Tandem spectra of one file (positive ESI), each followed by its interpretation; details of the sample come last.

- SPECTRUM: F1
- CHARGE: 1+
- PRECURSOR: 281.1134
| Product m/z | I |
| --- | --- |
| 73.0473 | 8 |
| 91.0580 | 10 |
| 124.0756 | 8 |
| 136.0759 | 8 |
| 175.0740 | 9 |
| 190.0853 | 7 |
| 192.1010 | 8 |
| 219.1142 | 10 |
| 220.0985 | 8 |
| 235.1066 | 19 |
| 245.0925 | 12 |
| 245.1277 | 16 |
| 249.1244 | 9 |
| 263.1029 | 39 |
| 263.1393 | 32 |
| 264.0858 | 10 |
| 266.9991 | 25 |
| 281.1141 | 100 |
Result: The ion is C13H17N2O5+. This scan alone may not settle the call. Retention time: 1.3 min.

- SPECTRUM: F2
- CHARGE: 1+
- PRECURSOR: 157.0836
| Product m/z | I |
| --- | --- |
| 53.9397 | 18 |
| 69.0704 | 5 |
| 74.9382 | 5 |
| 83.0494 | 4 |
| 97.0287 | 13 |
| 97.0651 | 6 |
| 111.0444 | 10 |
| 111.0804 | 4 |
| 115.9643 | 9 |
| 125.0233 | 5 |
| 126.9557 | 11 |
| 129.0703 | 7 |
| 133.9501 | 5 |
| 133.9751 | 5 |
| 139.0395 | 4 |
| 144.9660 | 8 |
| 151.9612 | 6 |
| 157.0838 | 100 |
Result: Fragments with one fitting formula: 111.0444 C6H7O2+, 97.0287 C5H5O2+, 83.0494 C5H7O+. Retention time: 1.4 min.

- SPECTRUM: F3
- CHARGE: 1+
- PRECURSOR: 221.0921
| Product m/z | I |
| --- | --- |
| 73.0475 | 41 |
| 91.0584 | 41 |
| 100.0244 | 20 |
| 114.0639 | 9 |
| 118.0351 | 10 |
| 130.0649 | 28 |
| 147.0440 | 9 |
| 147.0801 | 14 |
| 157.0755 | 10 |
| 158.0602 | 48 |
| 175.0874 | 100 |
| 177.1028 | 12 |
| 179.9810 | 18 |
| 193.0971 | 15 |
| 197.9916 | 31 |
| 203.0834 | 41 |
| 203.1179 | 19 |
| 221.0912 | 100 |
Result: The ion is C11H13N2O3+. This scan alone may not settle the call. Retention time: 1.3 min.

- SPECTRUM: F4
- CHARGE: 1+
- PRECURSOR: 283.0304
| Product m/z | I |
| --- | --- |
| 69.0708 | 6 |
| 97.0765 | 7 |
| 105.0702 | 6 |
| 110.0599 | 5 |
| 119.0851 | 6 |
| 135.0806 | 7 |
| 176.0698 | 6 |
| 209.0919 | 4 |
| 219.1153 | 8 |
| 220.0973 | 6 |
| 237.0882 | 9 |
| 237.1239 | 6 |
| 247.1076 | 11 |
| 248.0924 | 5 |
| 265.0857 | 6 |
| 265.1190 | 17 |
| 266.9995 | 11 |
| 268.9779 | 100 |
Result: No confident match or formula. Retention time: 1.2 min.

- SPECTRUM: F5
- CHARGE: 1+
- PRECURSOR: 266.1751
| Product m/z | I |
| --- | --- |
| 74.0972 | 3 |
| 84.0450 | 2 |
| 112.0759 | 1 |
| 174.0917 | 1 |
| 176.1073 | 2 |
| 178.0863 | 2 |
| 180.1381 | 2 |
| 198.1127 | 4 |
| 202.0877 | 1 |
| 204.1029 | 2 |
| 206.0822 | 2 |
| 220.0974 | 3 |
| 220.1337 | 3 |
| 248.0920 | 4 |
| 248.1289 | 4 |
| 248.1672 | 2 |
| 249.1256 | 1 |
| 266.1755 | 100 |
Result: Ion C15H24NO3+, likely [M+H]+ of C15H23NO3; structure open. Retention time: 1.4 min.

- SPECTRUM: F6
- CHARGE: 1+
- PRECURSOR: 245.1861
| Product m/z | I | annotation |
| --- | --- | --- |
| 69.0704 | 9 | C5H9+ loss of C7H16N2O3 |
| 74.0971 | 6 | C4H12N+ (piece *CCCCN) |
| 84.0812 | 4 |  |
| 96.0810 | 11 | C6H10N+ loss of C6H15NO3 |
| 97.0651 | 6 | C6H9O+ loss of C6H16N2O2 |
| 98.0604 | 6 | C5H8NO+ loss of C7H17NO2 |
| 111.0442 | 3 |  |
| 114.0916 | 100 | C6H12NO+ (piece *C(=O)CCCCCN) |
| 128.0192 | 5 |  |
| 132.1019 | 27 | C6H14NO2+ (piece *NCCCCCC(=O)O) |
| 170.0815 | 4 |  |
| 171.0798 | 5 |  |
| 198.9254 | 6 |  |
| 217.1323 | 4 |  |
| 227.0789 | 3 |  |
| 227.1757 | 15 | C12H23N2O2+ loss of H2O |
| 228.1594 | 68 | C12H22NO3+ loss of NH3 |
| 245.1871 | 34 | C12H25N2O3+ (precursor) |
Result: Likely N-(6-aminohexanoyl)-6-aminohexanoic acid, NCCCCCC(=O)NCCCCCC(=O)O (C12H24N2O3, [M+H]+). Class: Fatty Acyls. Confidence 0.72. Retention time: 1.3 min.
Chance of each structure for C12H24N2O3 [M+H]+: N-(6-aminohexanoyl)-6-aminohexanoic acid, NCCCCCC(=O)NCCCCCC(=O)O (72%); something else (28%)

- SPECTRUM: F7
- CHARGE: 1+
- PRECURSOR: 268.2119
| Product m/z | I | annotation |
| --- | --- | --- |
| 57.0706 | 6 | C4H9+ |
| 74.0970 | 100 |  |
| 194.1177 | 3 |  |
| 250.1077 | 4 |  |
Result: Ion formula probably C12H30NO5+. Confidence 0.58. Retention time: 1.3 min.

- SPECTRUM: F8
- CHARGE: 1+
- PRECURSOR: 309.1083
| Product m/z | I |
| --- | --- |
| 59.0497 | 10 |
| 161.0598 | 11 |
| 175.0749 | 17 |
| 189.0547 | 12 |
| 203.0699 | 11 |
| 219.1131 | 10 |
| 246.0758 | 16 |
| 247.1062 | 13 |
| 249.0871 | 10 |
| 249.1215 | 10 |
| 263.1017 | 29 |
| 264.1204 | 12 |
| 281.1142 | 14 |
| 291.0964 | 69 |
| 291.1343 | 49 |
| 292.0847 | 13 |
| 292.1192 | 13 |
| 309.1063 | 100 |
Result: Losses from the precursor: CO to 281.1142, C2H4O2 to 249.0871. Fragments with one fitting formula: 59.0497 C3H7O+. Retention time: 1.4 min.

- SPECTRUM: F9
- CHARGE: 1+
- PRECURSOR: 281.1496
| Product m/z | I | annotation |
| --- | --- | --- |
| 107.0862 | 3 | C8H11+ loss of C6H10N2O4 |
| 119.0854 | 3 | C9H11+ loss of C5H10N2O4 |
| 135.0803 | 4 | C9H11O+ loss of C5H10N2O3 |
| 163.0872 | 5 | C9H11N2O+ loss of C5H10O3 |
| 174.0921 | 4 | C11H12NO+ loss of C3H9NO3 |
| 175.0746 | 3 |  |
| 193.0984 | 3 | C10H13N2O2+ loss of C4H8O2 |
| 193.1333 | 3 | C11H17N2O+ loss of C3H4O3 |
| 207.1131 | 6 | C11H15N2O2+ loss of C3H6O2 |
| 218.0816 | 6 | C12H12NO3+ loss of C2H9NO |
| 219.1499 | 4 | C13H19N2O+ loss of CH2O3 |
| 235.1064 | 9 |  |
| 245.1284 | 18 | C14H17N2O2+ loss of 2 H2O |
| 263.1024 | 15 |  |
| 263.1390 | 20 | C14H19N2O3+ loss of H2O |
| 264.0886 | 5 |  |
| 266.9993 | 8 |  |
| 281.1505 | 100 | C14H21N2O4+ (precursor) |
Result: Ion formula probably C14H21N2O4+. Confidence 0.58. Retention time: 1.4 min.

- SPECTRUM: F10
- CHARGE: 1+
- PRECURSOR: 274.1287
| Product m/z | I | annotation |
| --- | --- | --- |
| 56.0501 | 35 | C3H6N+ |
| 74.0606 | 23 | C3H8NO+ |
| 84.0451 | 15 | C4H6NO+ loss of C8H14O5 |
| 88.0763 | 100 | C4H10NO+ loss of C8H10O5 |
| 94.9610 | 8 |  |
| 139.0395 | 15 | C7H7O3+ loss of C5H13NO3 |
| 146.0593 | 9 |  |
| 167.0345 | 26 |  |
| 221.2389 | 12 |  |
| 221.2605 | 15 |  |
Result: Ion formula probably C12H20NO6+. Confidence 0.53. Retention time: 1.3 min.

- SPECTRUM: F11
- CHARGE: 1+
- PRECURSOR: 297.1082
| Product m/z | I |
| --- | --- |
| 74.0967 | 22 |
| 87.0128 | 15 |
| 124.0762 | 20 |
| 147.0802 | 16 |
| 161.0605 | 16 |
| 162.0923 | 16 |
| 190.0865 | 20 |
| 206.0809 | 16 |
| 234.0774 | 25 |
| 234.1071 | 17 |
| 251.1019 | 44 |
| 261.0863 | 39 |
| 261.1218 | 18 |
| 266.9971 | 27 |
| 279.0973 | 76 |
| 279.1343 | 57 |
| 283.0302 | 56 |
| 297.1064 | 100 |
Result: Ion C13H17N2O6+, likely [M+H]+ of C13H16N2O6; structure open. Retention time: 1.2 min.

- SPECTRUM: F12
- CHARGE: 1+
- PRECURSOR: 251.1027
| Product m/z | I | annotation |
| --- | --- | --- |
| 59.0498 | 6 | C3H7O+ loss of C9H8N2O3 |
| 146.0598 | 14 | C9H8NO+ loss of C3H7NO3 |
| 151.0859 | 6 |  |
| 161.1075 | 8 | C10H13N2+ loss of C2H2O4 |
| 163.0748 | 6 |  |
| 177.0899 | 5 |  |
| 178.0863 | 6 | C10H12NO2+ loss of C2H3NO2 |
| 189.1027 | 8 | C11H13N2O+ loss of CH2O3 |
| 190.0862 | 7 | C11H12NO2+ loss of CH3NO2 |
| 205.0969 | 14 | C11H13N2O2+ loss of CH2O2 |
| 205.1347 | 6 |  |
| 207.1126 | 7 | C11H15N2O2+ loss of CO2 |
| 219.1120 | 6 |  |
| 219.2001 | 11 |  |
| 223.1079 | 7 | C11H15N2O3+ loss of CO |
| 233.0916 | 28 |  |
| 233.1282 | 26 |  |
| 251.1028 | 100 | C12H15N2O4+ (precursor) |
Result: The ion is C12H15N2O4+. Confidence 0.99. Retention time: 1.4 min.

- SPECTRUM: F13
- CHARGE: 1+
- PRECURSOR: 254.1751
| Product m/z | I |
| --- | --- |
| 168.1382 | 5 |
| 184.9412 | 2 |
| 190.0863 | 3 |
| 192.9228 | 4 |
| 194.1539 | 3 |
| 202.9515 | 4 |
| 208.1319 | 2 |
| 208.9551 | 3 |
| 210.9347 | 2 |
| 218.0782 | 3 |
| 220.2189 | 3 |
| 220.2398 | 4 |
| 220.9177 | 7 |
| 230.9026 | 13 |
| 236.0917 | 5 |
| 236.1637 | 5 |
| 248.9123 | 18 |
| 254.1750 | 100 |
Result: Ion formula probably C14H24NO3+. This scan alone may not settle the call. Retention time: 1.2 min.

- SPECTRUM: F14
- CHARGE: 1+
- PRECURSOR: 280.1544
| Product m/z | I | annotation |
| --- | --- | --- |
| 74.0968 | 2 | C4H12N+ |
| 126.0560 | 2 | C6H8NO2+ loss of C9H14O2 |
| 138.1275 | 6 | C9H16N+ loss of C6H6O4 |
| 188.1081 | 3 | C12H14NO+ loss of C3H8O3 |
| 190.0868 | 3 | C11H12NO2+ loss of C4H10O2 |
| 198.0341 | 2 |  |
| 206.0808 | 4 | C11H12NO3+ loss of C4H10O |
| 216.0987 | 2 |  |
| 220.0973 | 3 | C12H14NO3+ loss of C3H8O |
| 220.1337 | 3 | C13H18NO2+ loss of C2H4O2 |
| 234.0786 | 3 |  |
| 234.1096 | 4 |  |
| 234.1489 | 3 | C14H20NO2+ loss of CH2O2 |
| 244.0941 | 3 |  |
| 262.0758 | 3 |  |
| 262.1087 | 7 |  |
| 262.1451 | 4 | C15H20NO3+ loss of H2O |
| 280.1544 | 100 | C15H22NO4+ (precursor) |
Result: The ion is C15H22NO4+. Confidence 0.96. Retention time: 1.3 min.

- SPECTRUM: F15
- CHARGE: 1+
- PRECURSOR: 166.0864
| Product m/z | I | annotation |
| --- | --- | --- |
| 56.0501 | 4 | C3H6N+ loss of C6H6O2 |
| 74.0607 | 5 | C3H8NO+ loss of C6H4O |
| 82.0293 | 8 | C4H4NO+ loss of C5H8O |
| 118.0865 | 39 |  |
| 120.0446 | 10 | C7H6NO+ loss of C2H6O |
| 122.0602 | 10 | C7H8NO+ loss of C2H4O |
| 123.0681 | 11 | C7H9NO+• |
| 124.0762 | 4 | C7H10NO+ loss of C2H2O |
| 134.0604 | 6 | C8H8NO+ loss of CH4O |
| 137.9869 | 5 |  |
| 138.0551 | 5 | C7H8NO2+ loss of C2H4 |
| 138.0914 | 9 | C8H12NO+ loss of CO |
| 140.0707 | 4 | C7H10NO2+ loss of C2H2 |
| 142.9666 | 5 |  |
| 148.0389 | 9 |  |
| 148.0756 | 4 | C9H10NO+ loss of H2O |
| 151.0628 | 24 | C8H9NO2+• |
| 166.0865 | 100 | C9H12NO2+ (precursor) |
Result: The ion is C9H12NO2+. Confidence 1.00. Retention time: 1.3 min.

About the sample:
Source given for the study: environmental samples
Acquired on: Q Exactive HF
Preparation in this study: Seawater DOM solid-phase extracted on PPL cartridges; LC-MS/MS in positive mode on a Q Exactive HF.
Material: seawater dissolved organic matter
Extract: PPL solid-phase extraction
Setting: ocean cast 12
Method: LC-MS/MS positive mode, Q Exactive HF
Project: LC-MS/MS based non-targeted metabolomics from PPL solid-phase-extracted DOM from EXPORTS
